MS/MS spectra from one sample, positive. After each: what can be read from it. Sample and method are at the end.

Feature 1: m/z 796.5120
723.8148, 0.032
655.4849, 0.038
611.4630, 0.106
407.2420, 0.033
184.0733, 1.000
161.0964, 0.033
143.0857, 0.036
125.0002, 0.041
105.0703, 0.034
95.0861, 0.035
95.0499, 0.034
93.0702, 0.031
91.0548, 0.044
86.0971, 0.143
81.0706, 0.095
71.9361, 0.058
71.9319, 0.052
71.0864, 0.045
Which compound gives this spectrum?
Low-mass fragments fit 86.0971 C5H12N+, 81.0706 C6H9+. RT = 14.0 min

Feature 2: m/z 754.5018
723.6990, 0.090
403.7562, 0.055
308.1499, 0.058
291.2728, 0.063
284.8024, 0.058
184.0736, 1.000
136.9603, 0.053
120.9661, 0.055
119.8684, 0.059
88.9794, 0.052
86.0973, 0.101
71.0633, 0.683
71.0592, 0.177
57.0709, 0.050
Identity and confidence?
Likely the lipid PS O-35:5 (C41H72NO9P, [M+H]+). Estimated probability 0.81. RT = 14.0 min.
Fragment ions: 57.0709 = C4H9+; 86.0973 = C5H12N+; 308.1499 = C16H22NO5+

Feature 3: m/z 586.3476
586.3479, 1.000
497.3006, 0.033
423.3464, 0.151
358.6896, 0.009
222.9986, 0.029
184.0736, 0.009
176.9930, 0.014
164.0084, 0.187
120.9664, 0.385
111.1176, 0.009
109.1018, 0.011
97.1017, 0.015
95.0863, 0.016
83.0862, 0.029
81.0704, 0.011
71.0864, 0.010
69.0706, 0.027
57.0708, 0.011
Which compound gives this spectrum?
Ion formula probably C28H54NNaO8P+. RT = 14.0 min

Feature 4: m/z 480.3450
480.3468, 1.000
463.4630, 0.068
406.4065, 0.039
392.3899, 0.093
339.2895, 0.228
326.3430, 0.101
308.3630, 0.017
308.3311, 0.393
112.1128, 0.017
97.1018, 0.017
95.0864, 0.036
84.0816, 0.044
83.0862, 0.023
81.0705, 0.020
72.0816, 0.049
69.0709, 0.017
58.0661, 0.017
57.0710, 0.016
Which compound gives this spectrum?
Ion formula probably C24H51NO6P+. RT = 14.0 min

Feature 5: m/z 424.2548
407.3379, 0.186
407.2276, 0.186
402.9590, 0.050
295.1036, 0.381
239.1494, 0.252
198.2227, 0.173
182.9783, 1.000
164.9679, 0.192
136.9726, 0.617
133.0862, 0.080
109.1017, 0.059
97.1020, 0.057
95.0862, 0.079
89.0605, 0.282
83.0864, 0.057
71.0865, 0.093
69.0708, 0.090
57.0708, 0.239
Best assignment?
C20H42NO4S2+; most likely C20H38O4S2 as [M+NH4]+. No structure assigned. Estimated probability 0.90. RT = 14.1 min.
Candidates for C20H38O4S2 [M+NH4]+, with the chance of each: CCCCC(CC)COC(=O)CSSCC(=O)OCC(CC)CCCC: 29%; CC(C)CCCCCOC(=O)CSSCC(=O)OCCCCCC(C)C: 14%; octyl 2-[(2-octoxy-2-oxoethyl)disulfanyl]acetate, CCCCCCCCOC(=O)CSSCC(=O)OCCCCCCCC: 7%; CCCCC(C)CCOC(=O)CSSCC(=O)OCCC(C)CCCC: 4%; CC(C)CCC(C)COC(=O)CSSCC(=O)OCC(C)CCC(C)C: 3%; something else: 43%
Fragment ions: 57.0708 = C4H9+; 69.0708 = C5H9+; 71.0865 = C5H11+; 83.0864 = C6H11+; 95.0862 = C7H11+; 97.1020 = C7H13+; 109.1017 = C8H13+; 136.9726 = C3H5O2S2+; 164.9679 = C4H5O3S2+; 182.9783 = C4H7O4S2+; 198.2227 = C13H28N+; 295.1036 = C12H23O4S2+

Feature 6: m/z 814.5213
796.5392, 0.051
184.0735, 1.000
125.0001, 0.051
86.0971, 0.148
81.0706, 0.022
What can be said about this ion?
Ion formula probably C43H77NO11P+. Estimated probability 0.68. RT = 14.1 min.
Fragment ions: 86.0971 = C5H12N+; 125.0001 = C2H6O4P+

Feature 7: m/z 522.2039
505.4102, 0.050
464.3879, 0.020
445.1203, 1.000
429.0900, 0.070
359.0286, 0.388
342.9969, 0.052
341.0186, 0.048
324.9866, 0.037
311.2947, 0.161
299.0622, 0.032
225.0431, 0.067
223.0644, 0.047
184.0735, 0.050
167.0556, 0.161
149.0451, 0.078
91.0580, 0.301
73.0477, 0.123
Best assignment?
Likely siloxane background ion. Estimated probability 0.95. RT = 14.1 min

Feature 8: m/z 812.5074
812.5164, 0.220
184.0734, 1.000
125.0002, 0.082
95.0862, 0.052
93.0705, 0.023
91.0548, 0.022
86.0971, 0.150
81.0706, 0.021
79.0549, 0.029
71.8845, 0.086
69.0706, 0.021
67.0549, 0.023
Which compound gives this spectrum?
Low-mass fragments fit 95.0862 C7H11+, 86.0971 C5H12N+. RT = 14.1 min

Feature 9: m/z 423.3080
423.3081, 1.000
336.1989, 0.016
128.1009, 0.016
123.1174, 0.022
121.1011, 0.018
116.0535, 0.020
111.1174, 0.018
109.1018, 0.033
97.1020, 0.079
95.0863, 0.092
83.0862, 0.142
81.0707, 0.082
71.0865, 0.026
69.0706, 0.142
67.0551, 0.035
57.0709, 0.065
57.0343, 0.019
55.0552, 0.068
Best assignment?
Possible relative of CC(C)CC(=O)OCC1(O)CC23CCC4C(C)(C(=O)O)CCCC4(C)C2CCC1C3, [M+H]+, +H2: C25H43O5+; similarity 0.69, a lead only. Low-mass fragments fit 123.1174 C9H15+, 121.1011 C9H13+, 111.1174 C8H15+, 109.1018 C8H13+, 97.1020 C7H13+, 95.0863 C7H11+, 83.0862 C6H11+, 81.0707 C6H9+, 71.0865 C5H11+, 69.0706 C5H9+, 67.0551 C5H7+, 57.0343 C3H5O+. RT = 14.1 min

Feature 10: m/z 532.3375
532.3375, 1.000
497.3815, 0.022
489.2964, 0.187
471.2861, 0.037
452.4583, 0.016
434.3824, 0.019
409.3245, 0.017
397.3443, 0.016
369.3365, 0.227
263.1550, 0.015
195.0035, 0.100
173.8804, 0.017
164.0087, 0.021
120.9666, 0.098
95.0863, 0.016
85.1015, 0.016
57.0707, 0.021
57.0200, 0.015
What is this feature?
Tentatively the lipid LPE 20:0 (C25H52NO7P, [M+Na]+). Estimated probability 0.64. RT = 14.1 min.
Fragment ions: 57.0707 = C4H9+; 85.1015 = C6H13+; 95.0863 = C7H11+; 164.0087 = C2H8NNaO4P+; 195.0035 = C3H9NaO6P+; 369.3365 = C23H45O3+; 471.2861 = C23H45NaO6P+; 489.2964 = C23H47NaO7P+; 532.3375 = precursor

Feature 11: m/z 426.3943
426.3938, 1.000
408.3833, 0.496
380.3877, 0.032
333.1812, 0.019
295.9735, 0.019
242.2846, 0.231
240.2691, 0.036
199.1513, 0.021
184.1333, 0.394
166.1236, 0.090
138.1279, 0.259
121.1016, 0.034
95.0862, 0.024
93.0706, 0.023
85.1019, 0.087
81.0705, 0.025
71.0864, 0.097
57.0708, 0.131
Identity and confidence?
C26H52NO3+; most likely C26H51NO3 as [M+H]+. No structure assigned. Estimated probability 0.89. RT = 14.1 min.
Candidates for C26H51NO3 [M+H]+, with the chance of each: CCCCCCCCCCCCCCCCNC(=O)CCCCCCCCC(=O)O (in silico): 20%; something else: 80%
Fragment ions: 57.0708 = C4H9+; 71.0864 = C5H11+; 81.0705 = C6H9+; 85.1019 = C6H13+; 93.0706 = C7H9+; 95.0862 = C7H11+; 121.1016 = C9H13+; 138.1279 = C9H16N+; 166.1236 = C10H16NO+; 184.1333 = C10H18NO2+; 240.2691 = C16H34N+; 242.2846 = C16H36N+; 426.3938 = precursor

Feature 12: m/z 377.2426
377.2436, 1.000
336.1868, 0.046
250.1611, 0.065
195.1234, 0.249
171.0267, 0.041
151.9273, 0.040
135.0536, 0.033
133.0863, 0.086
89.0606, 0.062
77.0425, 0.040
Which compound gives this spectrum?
Low-mass fragments fit 133.0863 C6H13O3+, 89.0606 C4H9O2+. Commonly read as 133.0863 (polyethylene glycol unit), 89.0606 (polyethylene glycol unit), though other structures fit. RT = 14.1 min

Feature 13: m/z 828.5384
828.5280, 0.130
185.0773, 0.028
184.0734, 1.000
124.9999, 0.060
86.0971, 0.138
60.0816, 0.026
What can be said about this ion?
Likely the lipid PC 36:5;O3 (C44H78NO11P, [M+H]+). Estimated probability 0.79. RT = 14.1 min.
Fragment ions: 86.0971 = C5H12N+; 124.9999 = C2H6O4P+

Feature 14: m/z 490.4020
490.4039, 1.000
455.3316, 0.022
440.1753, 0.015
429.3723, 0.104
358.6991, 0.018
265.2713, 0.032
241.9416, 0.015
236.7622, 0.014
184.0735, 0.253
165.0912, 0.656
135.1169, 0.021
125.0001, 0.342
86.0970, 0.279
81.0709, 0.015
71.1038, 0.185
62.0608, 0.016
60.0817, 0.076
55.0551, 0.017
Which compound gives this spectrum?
Ion formula probably C27H57NO4P+. Estimated probability 0.76. RT = 14.1 min.
Candidates, with the chance of each: [(Z)-docos-13-enyl] 2-(trimethylazaniumyl)ethyl phosphate, CCCCCCCCC=CCCCCCCCCCCCCOP(=O)([O-])OCC[N+](C)(C)C as [M+H]+: 13%; CCCCCCCCC=CCCCCCCCCCCCCOP(=O)(O)OCC[N+](C)(C)C as [M]+: 3%; something else: 84%
Fragment ions: 60.0817 = C3H10N+; 86.0970 = C5H12N+; 125.0001 = C2H6O4P+; 490.4039 = precursor

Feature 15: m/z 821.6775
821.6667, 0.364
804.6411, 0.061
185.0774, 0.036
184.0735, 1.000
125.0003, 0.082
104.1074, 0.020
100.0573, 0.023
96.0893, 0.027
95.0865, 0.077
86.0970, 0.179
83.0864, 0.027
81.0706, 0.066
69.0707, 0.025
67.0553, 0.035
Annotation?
Ion formula probably C45H94N2O8P+. Estimated probability 0.79. RT = 14.1 min.
Fragment ions: 81.0706 = C6H9+; 86.0970 = C5H12N+; 95.0865 = C7H11+; 125.0003 = C2H6O4P+

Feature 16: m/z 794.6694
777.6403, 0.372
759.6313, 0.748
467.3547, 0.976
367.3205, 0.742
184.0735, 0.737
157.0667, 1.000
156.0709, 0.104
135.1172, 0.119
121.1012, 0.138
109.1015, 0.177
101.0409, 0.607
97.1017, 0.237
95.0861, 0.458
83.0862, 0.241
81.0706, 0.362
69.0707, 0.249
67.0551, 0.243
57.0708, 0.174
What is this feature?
Low-mass fragments fit 135.1172 C10H15+, 121.1012 C9H13+, 109.1015 C8H13+, 97.1017 C7H13+, 95.0861 C7H11+, 83.0862 C6H11+, 81.0706 C6H9+, 69.0707 C5H9+, 67.0551 C5H7+, 57.0708 C4H9+. RT = 14.1 min

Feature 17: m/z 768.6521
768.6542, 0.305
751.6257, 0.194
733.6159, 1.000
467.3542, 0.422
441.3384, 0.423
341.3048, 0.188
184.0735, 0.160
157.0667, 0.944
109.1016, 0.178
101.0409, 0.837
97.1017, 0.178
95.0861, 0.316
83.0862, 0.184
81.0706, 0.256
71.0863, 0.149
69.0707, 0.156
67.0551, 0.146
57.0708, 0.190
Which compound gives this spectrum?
Low-mass fragments fit 109.1016 C8H13+, 97.1017 C7H13+, 95.0861 C7H11+, 83.0862 C6H11+, 81.0706 C6H9+, 71.0863 C5H11+, 69.0707 C5H9+, 67.0551 C5H7+. RT = 14.1 min

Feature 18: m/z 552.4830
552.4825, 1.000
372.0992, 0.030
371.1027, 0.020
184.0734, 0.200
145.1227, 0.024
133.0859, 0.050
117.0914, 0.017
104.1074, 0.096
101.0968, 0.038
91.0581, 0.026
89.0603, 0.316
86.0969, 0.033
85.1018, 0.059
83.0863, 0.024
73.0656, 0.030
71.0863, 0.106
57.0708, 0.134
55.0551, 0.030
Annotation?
Low-mass fragments fit 145.1227 C8H17O2+, 117.0914 C6H13O2+, 104.1074 C5H14NO+, 101.0968 C6H13O+, 89.0603 C4H9O2+, 86.0969 C5H12N+, 85.1018 C6H13+, 83.0863 C6H11+, 73.0656 C4H9O+, 71.0863 C5H11+, 55.0551 C4H7+. Commonly read as 104.1074 (choline), 89.0603 (polyethylene glycol unit), though other structures fit. RT = 14.1 min

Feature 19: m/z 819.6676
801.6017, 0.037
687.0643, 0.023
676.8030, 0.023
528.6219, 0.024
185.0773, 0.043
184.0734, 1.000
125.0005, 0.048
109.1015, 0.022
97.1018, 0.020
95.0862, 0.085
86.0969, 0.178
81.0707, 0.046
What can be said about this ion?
Low-mass fragments fit 95.0862 C7H11+, 86.0969 C5H12N+. RT = 14.2 min

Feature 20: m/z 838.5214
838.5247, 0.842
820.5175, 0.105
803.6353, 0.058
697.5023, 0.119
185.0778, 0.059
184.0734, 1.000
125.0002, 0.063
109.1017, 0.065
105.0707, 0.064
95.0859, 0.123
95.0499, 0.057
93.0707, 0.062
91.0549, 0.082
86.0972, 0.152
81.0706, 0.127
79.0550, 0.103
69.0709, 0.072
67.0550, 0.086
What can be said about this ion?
Low-mass fragments fit 109.1017 C8H13+, 105.0707 C8H9+, 95.0859 C7H11+, 95.0499 C6H7O+, 93.0707 C7H9+, 91.0549 C7H7+, 86.0972 C5H12N+, 81.0706 C6H9+, 79.0550 C6H7+, 67.0550 C5H7+. RT = 14.2 min

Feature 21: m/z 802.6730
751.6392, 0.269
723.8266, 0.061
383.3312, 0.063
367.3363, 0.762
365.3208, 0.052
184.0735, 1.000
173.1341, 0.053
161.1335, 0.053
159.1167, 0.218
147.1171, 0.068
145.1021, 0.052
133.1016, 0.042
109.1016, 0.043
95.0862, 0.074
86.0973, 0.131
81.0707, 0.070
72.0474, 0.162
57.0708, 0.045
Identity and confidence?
Low-mass fragments fit 161.1335 C12H17+, 147.1171 C11H15+, 145.1021 C11H13+, 95.0862 C7H11+, 86.0973 C5H12N+, 81.0707 C6H9+. RT = 14.2 min

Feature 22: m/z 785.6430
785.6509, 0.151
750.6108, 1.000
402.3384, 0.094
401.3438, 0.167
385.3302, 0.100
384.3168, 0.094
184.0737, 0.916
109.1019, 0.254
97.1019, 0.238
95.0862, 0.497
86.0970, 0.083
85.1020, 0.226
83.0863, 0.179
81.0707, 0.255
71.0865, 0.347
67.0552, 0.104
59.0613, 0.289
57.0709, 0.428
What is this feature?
Mass differences fit H2O + NH3 to 750.6108. Low-mass fragments fit 109.1019 C8H13+, 97.1019 C7H13+, 95.0862 C7H11+, 86.0970 C5H12N+, 85.1020 C6H13+, 83.0863 C6H11+, 81.0707 C6H9+, 59.0613 C2H7N2+. RT = 14.2 min

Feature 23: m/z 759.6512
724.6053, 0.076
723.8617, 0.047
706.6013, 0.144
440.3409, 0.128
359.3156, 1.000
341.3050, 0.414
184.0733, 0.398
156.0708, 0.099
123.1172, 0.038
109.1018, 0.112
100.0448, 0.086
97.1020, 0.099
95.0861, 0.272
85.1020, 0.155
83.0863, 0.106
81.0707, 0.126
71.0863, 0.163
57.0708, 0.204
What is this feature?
Low-mass fragments fit 109.1018 C8H13+, 97.1020 C7H13+, 95.0861 C7H11+, 85.1020 C6H13+, 83.0863 C6H11+, 81.0707 C6H9+, 71.0863 C5H11+. RT = 14.2 min

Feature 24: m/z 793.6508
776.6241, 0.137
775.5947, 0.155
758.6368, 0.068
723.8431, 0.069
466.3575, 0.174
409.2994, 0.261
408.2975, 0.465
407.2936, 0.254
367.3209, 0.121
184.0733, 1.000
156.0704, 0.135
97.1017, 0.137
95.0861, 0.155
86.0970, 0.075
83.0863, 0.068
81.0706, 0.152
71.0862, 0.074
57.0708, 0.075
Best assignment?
Low-mass fragments fit 97.1017 C7H13+, 95.0861 C7H11+, 86.0970 C5H12N+, 83.0863 C6H11+, 81.0706 C6H9+, 71.0862 C5H11+, 57.0708 C4H9+. RT = 14.2 min

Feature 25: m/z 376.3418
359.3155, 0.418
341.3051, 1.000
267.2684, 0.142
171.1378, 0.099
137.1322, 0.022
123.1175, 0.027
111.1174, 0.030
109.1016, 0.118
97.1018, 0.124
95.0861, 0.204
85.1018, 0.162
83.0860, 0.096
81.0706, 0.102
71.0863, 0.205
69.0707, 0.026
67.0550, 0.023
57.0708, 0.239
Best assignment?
Likely the lipid MG 18:0 (C21H42O4, [M+NH4]+). Estimated probability 0.80. RT = 14.2 min.
Fragment ions: 57.0708 = C4H9+; 71.0863 = C5H11+; 81.0706 = C6H9+; 83.0860 = C6H11+; 85.1018 = C6H13+; 95.0861 = C7H11+; 97.1018 = C7H13+; 109.1016 = C8H13+; 171.1378 = C10H19O2+; 267.2684 = C18H35O+; 341.3051 = C21H41O3+

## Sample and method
Organism: Mus musculus
Mass spectrometer: Q Exactive
Method: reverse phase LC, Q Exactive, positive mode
Material: whole brain
Genotype: wild type
Extract: chloroform lipid extract, 3x diluted
Data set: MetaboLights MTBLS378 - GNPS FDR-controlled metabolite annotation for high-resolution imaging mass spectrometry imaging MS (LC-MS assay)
